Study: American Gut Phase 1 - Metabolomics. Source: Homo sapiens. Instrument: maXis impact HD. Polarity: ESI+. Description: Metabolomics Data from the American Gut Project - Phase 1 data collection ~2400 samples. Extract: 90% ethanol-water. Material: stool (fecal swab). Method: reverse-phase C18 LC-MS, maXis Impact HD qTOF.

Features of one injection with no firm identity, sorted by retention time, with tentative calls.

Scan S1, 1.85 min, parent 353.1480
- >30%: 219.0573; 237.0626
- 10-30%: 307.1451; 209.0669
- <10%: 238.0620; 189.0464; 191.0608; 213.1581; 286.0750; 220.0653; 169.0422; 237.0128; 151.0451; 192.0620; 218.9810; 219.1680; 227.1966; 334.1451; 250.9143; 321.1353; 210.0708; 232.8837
Ion formula probably C20H21N2O4+. A better scan would help confirm this.

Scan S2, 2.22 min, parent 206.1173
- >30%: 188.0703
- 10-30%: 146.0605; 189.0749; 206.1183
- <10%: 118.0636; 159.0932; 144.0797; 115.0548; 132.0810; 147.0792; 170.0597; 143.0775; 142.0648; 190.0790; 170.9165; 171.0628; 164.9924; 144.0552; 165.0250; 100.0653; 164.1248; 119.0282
Ion formula probably C12H16NO2+. Some main peaks are unassigned, so the spectrum may be mixed.

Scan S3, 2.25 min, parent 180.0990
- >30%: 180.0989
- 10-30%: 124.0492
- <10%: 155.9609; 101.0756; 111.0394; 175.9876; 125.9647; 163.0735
Ion formula probably C8H15NNaO2+. A better scan would help confirm this.

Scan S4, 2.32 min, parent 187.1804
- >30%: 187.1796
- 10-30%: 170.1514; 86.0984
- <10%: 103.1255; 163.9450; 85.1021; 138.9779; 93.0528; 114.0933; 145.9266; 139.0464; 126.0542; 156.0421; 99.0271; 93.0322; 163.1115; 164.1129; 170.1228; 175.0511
C10H23N2O+; most likely C10H22N2O as [M+H]+. No structure assigned.

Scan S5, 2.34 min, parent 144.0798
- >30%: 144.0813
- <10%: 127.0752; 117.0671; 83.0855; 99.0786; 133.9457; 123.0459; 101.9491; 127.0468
Ion formula probably C10H10N+. A better scan would help confirm this.

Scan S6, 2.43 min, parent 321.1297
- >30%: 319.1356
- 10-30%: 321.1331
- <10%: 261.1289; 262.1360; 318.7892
Ion formula probably C15H22NaO6+. Another ion of the same compound would help confirm this. Some main peaks are unassigned, so the spectrum may be mixed.

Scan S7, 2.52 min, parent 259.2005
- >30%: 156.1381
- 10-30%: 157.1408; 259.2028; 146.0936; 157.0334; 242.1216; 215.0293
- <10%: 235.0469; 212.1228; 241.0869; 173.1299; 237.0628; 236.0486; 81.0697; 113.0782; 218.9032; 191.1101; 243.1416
By mass alone: 156.1381 C9H18NO+, 81.0697 C6H9+. Tentative formulas, best first: C13H27N2O3+ (28% of fragment height). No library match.

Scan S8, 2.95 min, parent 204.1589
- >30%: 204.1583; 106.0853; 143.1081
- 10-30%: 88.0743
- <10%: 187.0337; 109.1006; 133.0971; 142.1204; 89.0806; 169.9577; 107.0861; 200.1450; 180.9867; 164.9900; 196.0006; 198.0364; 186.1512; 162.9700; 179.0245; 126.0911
Ion formula probably C10H22NO3+. This spectrum alone may not be enough to confirm it. (p = 0.76).
Peak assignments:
- m/z 88.0743 C4H10NO+ loss of C6H12O2
- m/z 106.0853 C4H12NO2+ loss of C6H10O
- m/z 109.1006 C8H13+ loss of C2H9NO3
- m/z 126.0911 C7H12NO+ loss of C3H10O2
- m/z 204.1583 C10H22NO3+ (precursor)
Ranked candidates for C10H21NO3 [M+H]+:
- N,N-bis(2-hydroxyethyl)hexanamide, CCCCCC(=O)N(CCO)CCO 37%
- none of these 63%

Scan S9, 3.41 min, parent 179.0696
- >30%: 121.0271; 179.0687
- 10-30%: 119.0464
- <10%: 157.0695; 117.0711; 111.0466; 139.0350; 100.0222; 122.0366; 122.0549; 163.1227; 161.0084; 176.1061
Tentative formulas, best first: C10H11O3+ (32% of fragment height). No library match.

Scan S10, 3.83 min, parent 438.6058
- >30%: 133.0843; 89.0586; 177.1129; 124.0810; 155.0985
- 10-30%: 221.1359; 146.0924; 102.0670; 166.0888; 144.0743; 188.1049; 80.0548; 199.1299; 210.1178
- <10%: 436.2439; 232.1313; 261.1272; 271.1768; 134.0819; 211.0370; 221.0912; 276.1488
By mass alone: 89.0586 C4H9O2+. Commonly read as 89.0586 (polyethylene glycol unit), though other structures fit. No formula scored well. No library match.

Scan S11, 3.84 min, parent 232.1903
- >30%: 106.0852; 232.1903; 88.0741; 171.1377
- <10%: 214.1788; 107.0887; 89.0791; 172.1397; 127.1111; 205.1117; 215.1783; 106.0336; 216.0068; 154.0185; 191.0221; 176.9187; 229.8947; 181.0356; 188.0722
Ion formula probably C12H26NO3+. This spectrum alone may not be enough to confirm it. (p = 0.72).
Peak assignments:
- m/z 106.0852 C4H12NO2+ loss of C8H14O
- m/z 171.1377 C10H19O2+ loss of C2H7NO
- m/z 214.1788 C12H24NO2+ loss of H2O
- m/z 232.1903 C12H26NO3+ (precursor)
Ranked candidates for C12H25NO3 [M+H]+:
- N,N-bis(2-hydroxyethyl)octanamide, CCCCCCCC(=O)N(CCO)CCO 48%
- none of these 52%

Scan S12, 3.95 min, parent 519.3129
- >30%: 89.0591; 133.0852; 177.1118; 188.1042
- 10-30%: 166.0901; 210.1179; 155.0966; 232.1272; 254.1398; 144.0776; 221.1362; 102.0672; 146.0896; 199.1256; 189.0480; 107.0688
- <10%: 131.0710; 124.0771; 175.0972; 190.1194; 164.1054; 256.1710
By mass alone: 107.0688 C4H11O3+, 89.0591 C4H9O2+. Commonly read as 89.0591 (polyethylene glycol unit), though other structures fit. No formula scored well. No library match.

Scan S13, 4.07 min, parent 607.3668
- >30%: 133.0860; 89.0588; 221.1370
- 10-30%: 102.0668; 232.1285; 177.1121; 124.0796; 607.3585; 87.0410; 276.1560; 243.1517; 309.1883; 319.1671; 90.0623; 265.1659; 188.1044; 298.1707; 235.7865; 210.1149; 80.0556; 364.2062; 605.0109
Ion formula probably C30H55O12+. (p = 0.81).
Peak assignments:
- m/z 89.0588 C4H9O2+
- m/z 133.0860 C6H13O3+
- m/z 177.1121 C8H17O4+
- m/z 221.1370 C10H21O5+
- m/z 298.1707 C23H22+•
- m/z 309.1883 C14H29O7+
- m/z 319.1671 C22H23O2+
- m/z 607.3585 C30H55O12+ (precursor)

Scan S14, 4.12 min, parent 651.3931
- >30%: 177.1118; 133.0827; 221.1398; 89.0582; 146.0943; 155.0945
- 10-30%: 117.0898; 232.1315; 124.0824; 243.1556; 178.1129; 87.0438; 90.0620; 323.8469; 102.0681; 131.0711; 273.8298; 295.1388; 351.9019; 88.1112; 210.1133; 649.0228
By mass alone: 89.0582 C4H9O2+, 88.1112 C5H14N+, 87.0438 C4H7O2+. Commonly read as 89.0582 (polyethylene glycol unit), though other structures fit. No formula scored well. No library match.

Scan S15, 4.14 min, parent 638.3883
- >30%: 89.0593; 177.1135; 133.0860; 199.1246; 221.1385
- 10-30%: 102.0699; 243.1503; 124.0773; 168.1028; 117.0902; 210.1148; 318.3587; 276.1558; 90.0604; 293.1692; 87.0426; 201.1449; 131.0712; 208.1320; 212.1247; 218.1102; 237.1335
By mass alone: 133.0860 C6H13O3+, 89.0593 C4H9O2+, 87.0426 C4H7O2+. Commonly read as 133.0860 (polyethylene glycol unit), 89.0593 (polyethylene glycol unit), though other structures fit. No formula scored well. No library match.

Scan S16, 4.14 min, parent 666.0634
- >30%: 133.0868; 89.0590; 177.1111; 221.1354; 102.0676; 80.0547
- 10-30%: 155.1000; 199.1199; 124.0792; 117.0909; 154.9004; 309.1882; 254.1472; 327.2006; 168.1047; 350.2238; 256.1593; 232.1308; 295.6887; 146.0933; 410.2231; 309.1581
By mass alone: 117.0909 C6H13O2+, 89.0590 C4H9O2+. Commonly read as 89.0590 (polyethylene glycol unit), though other structures fit. No formula scored well. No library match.

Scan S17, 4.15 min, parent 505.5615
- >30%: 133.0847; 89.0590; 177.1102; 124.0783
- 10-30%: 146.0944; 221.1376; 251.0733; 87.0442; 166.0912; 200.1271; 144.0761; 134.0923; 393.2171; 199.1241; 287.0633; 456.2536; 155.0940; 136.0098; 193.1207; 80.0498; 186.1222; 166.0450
By mass alone: 89.0590 C4H9O2+, 87.0442 C4H7O2+, 80.0498 C5H6N+. Commonly read as 89.0590 (polyethylene glycol unit), though other structures fit. No formula scored well. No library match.

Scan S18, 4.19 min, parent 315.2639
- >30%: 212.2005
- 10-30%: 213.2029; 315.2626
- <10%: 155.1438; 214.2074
[M+H]+ of C17H34N2O3; best candidate, uncertain: 2-[3-(decanoylamino)propyl-dimethylazaniumyl]acetate, CCCCCCCCCC(=O)NCCC[N+](C)(C)CC(=O)[O-]. (p = 0.53).
Peak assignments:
- m/z 212.2005 C13H26NO+ loss of C4H9NO2
- m/z 315.2626 C17H35N2O3+ (precursor)
Ranked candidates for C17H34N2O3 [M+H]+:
- 2-[3-(decanoylamino)propyl-dimethylazaniumyl]acetate, CCCCCCCCCC(=O)NCCC[N+](C)(C)CC(=O)[O-] 53%
- none of these 47%

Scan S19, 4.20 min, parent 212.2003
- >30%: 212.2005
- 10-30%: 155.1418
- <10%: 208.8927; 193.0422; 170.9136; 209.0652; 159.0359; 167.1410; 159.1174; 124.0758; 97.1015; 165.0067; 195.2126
Composition C13H26NO+; not identified further.

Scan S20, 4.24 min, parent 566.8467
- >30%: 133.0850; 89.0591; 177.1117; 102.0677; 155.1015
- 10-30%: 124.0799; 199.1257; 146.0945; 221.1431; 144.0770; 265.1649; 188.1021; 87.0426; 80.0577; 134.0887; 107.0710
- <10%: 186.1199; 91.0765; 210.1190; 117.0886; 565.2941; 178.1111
By mass alone: 89.0591 C4H9O2+, 87.0426 C4H7O2+. Commonly read as 89.0591 (polyethylene glycol unit), though other structures fit. No formula scored well. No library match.

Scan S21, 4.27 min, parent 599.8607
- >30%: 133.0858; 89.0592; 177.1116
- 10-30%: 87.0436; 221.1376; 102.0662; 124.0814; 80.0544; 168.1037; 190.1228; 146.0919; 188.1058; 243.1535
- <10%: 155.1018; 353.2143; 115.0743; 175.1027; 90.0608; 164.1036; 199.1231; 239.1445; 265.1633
By mass alone: 133.0858 C6H13O3+, 89.0592 C4H9O2+, 87.0436 C4H7O2+. Commonly read as 133.0858 (polyethylene glycol unit), 89.0592 (polyethylene glycol unit), though other structures fit. No formula scored well. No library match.

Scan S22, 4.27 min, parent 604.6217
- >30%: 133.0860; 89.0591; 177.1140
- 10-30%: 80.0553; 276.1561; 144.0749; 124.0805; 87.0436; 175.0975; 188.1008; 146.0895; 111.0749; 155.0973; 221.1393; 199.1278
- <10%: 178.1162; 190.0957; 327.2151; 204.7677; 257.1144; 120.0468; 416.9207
By mass alone: 144.0749 C5H10N3O2+, 133.0860 C6H13O3+, 89.0591 C4H9O2+, 87.0436 C4H7O2+. Commonly read as 133.0860 (polyethylene glycol unit), 89.0591 (polyethylene glycol unit), though other structures fit. No formula scored well. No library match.
